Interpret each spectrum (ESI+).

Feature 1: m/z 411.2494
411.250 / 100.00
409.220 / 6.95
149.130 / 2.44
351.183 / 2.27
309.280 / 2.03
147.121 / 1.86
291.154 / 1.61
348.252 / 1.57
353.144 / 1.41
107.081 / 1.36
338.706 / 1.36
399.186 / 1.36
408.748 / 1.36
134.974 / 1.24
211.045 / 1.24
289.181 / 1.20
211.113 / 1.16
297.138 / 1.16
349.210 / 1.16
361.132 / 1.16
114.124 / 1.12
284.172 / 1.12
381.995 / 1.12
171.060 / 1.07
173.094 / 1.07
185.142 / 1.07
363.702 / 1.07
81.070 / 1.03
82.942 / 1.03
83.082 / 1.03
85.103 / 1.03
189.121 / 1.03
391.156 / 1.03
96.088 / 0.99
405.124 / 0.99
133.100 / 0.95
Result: Best ion formula, uncertain: C24H36NaO4+. A better scan would help confirm this. Observed at 307 s.

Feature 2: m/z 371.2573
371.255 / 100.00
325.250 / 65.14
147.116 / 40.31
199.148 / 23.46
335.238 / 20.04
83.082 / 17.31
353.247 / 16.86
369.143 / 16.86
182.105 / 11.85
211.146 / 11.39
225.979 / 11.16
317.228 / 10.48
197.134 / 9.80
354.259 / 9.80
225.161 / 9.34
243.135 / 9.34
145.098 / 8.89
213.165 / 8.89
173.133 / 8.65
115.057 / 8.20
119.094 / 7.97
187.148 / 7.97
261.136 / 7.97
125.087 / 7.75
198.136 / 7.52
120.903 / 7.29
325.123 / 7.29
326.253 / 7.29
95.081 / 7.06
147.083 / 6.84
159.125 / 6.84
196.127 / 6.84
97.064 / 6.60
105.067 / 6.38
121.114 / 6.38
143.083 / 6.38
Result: Composition C24H35O3+; not identified further. Observed at 308 s.

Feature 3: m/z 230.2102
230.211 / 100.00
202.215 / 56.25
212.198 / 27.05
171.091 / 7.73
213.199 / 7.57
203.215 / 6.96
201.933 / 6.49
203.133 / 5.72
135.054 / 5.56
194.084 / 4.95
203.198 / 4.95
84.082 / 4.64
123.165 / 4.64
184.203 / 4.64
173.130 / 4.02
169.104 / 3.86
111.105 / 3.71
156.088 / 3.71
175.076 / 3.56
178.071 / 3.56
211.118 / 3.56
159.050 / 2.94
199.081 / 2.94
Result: Best ion formula, uncertain: C13H28NO2+. Estimated probability 0.79. Observed at 309 s.
Fragment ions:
  m/z 230.211 C13H28NO2+ (precursor)
  m/z 212.198 C13H26NO+ (H2O lost)
  m/z 203.198 C12H27O2+ (HCN lost)
  m/z 202.215 C12H28NO+ (CO lost)
  m/z 184.203 C12H26N+ (CH2O2 lost)

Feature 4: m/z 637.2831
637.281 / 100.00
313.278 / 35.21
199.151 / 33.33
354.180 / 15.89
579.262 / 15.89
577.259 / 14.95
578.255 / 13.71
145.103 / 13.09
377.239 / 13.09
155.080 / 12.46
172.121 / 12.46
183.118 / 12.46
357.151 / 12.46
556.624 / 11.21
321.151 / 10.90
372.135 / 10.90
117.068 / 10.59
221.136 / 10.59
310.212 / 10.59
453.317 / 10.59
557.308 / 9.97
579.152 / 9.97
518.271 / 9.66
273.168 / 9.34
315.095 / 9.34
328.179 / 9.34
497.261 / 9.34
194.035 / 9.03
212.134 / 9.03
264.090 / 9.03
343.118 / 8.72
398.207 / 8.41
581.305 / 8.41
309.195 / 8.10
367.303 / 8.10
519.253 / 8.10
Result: Best ion formula, uncertain: C30H46NaO13+. A better scan would help confirm this. Observed at 311 s.

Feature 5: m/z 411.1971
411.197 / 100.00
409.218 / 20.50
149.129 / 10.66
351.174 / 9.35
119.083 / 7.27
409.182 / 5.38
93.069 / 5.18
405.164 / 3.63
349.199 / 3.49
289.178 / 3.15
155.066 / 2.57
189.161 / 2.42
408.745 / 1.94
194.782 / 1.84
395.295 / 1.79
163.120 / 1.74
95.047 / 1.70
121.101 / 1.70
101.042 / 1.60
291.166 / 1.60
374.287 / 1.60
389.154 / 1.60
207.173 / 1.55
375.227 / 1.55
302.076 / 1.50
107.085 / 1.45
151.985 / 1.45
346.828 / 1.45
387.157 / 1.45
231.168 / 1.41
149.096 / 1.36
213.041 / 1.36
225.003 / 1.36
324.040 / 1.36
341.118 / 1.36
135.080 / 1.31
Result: Likely formula C19H32O8 ([M+Na]+, ion C19H32NaO8+). A better scan would help confirm this. Estimated probability 0.84. Observed at 312 s.
Fragment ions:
  m/z 411.197 C19H32NaO8+ (precursor)
  m/z 351.174 C17H28NaO6+ (C2H4O2 lost)
  m/z 341.118 C14H22NaO8+ (C5H10 lost)
  m/z 289.178 C18H25O3+
  m/z 207.173 C14H23O+
  m/z 155.066 C6H12NaO3+
  m/z 149.096 C10H13O+
  m/z 135.080 C9H11O+
  m/z 121.101 C9H13+
  m/z 107.085 C8H11+
  m/z 95.047 C6H7O+
  m/z 93.069 C7H9+

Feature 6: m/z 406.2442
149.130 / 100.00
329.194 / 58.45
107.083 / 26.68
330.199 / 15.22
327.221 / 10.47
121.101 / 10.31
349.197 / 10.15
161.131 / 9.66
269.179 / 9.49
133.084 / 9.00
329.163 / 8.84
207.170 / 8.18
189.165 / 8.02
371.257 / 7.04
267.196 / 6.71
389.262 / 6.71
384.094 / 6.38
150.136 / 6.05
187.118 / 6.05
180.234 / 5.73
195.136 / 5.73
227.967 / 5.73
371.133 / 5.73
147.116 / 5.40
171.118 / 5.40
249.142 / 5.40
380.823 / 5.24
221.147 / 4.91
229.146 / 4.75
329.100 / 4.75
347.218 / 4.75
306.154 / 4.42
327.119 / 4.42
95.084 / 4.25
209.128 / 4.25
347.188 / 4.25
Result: Best ion formula, uncertain: C19H36NO8+. A better scan would help confirm this. Estimated probability 0.83. Observed at 312 s.
Fragment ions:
  m/z 329.194 C17H29O6+ (C2H7NO2 lost)
  m/z 306.154 C13H24NO7+
  m/z 195.136 C12H19O2+
  m/z 161.131 C12H17+
  m/z 149.130 C11H17+
  m/z 147.116 C11H15+
  m/z 133.084 C6H13O3+
  m/z 121.101 C9H13+
  m/z 95.084 C7H11+

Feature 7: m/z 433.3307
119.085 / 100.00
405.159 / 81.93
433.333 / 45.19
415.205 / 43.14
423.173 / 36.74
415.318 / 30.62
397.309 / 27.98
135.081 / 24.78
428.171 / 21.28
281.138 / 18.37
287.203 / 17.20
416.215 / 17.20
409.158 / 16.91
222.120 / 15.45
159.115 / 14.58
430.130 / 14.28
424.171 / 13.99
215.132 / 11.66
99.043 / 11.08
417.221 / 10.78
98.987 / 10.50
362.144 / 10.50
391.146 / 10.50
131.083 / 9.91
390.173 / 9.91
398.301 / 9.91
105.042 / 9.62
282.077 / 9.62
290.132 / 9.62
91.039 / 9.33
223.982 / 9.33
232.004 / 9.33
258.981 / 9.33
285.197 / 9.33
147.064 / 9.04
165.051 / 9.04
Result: Composition C27H45O4+; not identified further. Much of the strong signal is not assigned to this ion. Observed at 313 s.

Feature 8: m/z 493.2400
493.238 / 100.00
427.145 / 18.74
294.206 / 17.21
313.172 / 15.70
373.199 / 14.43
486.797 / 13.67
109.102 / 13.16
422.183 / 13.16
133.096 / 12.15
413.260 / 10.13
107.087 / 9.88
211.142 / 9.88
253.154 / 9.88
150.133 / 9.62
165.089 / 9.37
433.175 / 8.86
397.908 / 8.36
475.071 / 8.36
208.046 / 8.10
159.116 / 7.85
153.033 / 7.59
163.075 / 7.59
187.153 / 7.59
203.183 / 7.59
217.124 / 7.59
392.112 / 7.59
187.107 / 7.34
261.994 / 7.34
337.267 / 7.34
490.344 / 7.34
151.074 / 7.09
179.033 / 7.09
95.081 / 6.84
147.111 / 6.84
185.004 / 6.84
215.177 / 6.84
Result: Best ion formula, uncertain: C24H38NaO9+. A better scan would help confirm this. Observed at 313 s.

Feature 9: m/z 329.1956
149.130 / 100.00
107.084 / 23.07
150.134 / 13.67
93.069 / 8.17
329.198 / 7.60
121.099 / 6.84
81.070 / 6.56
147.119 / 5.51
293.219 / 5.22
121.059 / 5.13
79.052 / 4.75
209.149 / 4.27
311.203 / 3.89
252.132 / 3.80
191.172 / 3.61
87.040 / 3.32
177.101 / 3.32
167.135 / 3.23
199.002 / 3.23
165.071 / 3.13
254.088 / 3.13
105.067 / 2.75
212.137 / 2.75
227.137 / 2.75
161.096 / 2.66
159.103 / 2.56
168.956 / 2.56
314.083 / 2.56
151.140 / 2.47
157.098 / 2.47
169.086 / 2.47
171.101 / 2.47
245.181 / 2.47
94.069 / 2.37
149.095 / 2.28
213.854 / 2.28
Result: Composition C17H29O6+; not identified further. A better scan would help confirm this. Much of the strong signal is not assigned to this ion. Observed at 314 s.

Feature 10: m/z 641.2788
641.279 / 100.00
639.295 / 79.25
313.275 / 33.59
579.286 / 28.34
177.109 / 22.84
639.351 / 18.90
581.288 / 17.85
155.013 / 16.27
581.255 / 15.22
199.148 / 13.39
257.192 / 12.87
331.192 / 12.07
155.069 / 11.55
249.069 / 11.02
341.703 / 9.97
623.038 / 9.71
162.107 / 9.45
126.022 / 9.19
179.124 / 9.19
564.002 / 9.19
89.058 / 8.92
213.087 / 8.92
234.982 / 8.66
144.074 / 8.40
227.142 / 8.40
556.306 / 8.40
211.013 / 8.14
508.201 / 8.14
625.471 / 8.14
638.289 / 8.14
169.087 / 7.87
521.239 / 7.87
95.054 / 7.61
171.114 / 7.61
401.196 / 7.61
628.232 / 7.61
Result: Mass differences fit C2H4O2 to 581.255. By mass alone: 89.058 C4H9O2+. Observed at 317 s.

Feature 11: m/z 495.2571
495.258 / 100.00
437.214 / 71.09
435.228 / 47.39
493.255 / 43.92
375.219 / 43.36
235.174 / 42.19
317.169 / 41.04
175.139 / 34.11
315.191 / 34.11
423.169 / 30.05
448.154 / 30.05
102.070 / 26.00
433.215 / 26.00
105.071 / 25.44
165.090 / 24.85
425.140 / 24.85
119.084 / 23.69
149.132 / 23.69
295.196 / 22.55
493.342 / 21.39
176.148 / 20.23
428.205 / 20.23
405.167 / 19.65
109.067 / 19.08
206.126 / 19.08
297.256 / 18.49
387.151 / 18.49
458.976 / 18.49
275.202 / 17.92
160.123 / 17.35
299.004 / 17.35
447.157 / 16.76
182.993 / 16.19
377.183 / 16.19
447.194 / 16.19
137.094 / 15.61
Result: Mass differences fit C6H12O6 to 315.191. By mass alone: 149.132 C11H17+. Observed at 318 s.

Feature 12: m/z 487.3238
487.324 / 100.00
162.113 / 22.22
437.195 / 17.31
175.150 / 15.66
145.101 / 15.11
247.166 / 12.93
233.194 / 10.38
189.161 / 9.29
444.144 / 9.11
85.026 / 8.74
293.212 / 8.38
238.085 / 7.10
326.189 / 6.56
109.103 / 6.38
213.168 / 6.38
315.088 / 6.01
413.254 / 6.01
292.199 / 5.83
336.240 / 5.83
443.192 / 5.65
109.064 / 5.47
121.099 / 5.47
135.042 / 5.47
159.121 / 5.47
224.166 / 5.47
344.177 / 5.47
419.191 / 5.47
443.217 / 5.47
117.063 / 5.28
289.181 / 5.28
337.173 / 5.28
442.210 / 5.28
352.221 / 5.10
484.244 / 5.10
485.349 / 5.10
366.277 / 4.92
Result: By mass alone: 145.101 C11H13+, 109.064 C7H9O+. Observed at 320 s.

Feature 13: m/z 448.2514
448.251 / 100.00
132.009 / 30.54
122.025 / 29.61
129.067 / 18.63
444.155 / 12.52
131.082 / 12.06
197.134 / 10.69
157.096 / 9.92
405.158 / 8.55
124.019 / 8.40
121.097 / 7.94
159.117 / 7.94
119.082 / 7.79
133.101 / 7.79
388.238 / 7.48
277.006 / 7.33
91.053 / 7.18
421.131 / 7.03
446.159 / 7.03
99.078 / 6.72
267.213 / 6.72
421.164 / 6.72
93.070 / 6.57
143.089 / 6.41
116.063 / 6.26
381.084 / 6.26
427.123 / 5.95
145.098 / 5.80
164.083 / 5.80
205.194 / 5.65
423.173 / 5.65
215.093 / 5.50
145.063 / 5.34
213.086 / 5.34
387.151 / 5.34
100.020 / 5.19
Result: Best ion formula, uncertain: C25H38NO4S+. Observed at 321 s.

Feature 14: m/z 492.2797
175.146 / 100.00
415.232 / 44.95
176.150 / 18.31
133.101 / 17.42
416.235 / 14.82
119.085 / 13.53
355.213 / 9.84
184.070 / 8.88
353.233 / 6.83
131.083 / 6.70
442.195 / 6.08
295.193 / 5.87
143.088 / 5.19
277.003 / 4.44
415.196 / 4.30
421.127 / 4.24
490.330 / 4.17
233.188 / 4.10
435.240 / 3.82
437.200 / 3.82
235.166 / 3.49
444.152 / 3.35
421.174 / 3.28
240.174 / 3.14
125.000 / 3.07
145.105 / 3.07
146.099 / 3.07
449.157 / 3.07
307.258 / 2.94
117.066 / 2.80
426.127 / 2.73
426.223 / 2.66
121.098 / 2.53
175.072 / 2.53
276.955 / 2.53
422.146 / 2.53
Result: Likely formula C23H38O10 ([M+NH4]+, ion C23H42NO10+). Class: Carboxylic acids and derivatives. Estimated probability 0.83. Observed at 326 s.
Possible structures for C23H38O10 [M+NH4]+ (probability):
  0.09 (4,6,7,9-tetraacetyloxy-5-propyldecan-2-yl) acetate, CCCC(C(CC(C)OC(C)=O)OC(C)=O)C(OC(C)=O)C(CC(C)OC(C)=O)OC(C)=O
  0.05 CCCC(CC(CC(CC(CC(C)OC(C)=O)OC(C)=O)OC(C)=O)OC(C)=O)OC(C)=O (in silico)
  0.86 not listed
Fragment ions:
  m/z 415.232 C21H35O8+ (C2H7NO2 lost)
  m/z 415.196 C20H31O9+ (C3H11NO lost)
  m/z 233.188 C16H25O+
  m/z 175.146 C13H19+
  m/z 133.101 C10H13+
  m/z 131.083 C10H11+
  m/z 119.085 C9H11+

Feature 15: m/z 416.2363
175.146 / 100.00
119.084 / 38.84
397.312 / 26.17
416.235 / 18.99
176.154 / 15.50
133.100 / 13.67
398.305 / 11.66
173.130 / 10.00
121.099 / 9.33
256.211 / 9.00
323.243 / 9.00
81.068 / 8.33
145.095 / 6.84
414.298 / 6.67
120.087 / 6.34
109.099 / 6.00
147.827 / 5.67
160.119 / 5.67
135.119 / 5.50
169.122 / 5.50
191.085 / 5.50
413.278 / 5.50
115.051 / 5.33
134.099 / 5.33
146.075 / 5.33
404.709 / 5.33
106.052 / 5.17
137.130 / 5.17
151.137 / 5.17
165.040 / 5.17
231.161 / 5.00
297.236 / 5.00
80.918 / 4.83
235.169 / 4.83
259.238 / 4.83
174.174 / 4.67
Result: Best ion formula, uncertain: C23H34N3O2S+. Estimated probability 0.55. Observed at 326 s.
Possible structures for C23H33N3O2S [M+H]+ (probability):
  0.38 Cc1cc(C(C)(C)C)cc(C)c1CN1CCN(c2ccc(S(N)(=O)=O)cc2)CC1
  0.62 not listed
Fragment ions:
  m/z 416.235 C23H34N3O2S+ (precursor)
  m/z 323.243 C22H31N2+ (CH3NO2S lost)
  m/z 259.238 C19H31+
  m/z 191.085 C15H11+
  m/z 176.154 C13H20+•
  m/z 175.146 C13H19+
  m/z 169.122 C10H17O2+
  m/z 145.095 C6H13N2O2+
  m/z 137.130 C10H17+
  m/z 134.099 C6H16NS+
  m/z 133.100 C10H13+
  m/z 121.099 C9H13+
  m/z 119.084 C9H11+
  m/z 109.099 C8H13+
  m/z 81.068 C6H9+

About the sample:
Organism or sample type: Homo sapiens
Mass spectrometer: maXis impact HD
Study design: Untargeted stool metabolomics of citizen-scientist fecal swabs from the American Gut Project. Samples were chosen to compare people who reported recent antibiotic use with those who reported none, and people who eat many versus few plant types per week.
Extract: 90% ethanol-water
Method: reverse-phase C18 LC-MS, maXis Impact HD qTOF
Material: stool (fecal swab)
Dataset: American Gut Phase 1 - Metabolomics
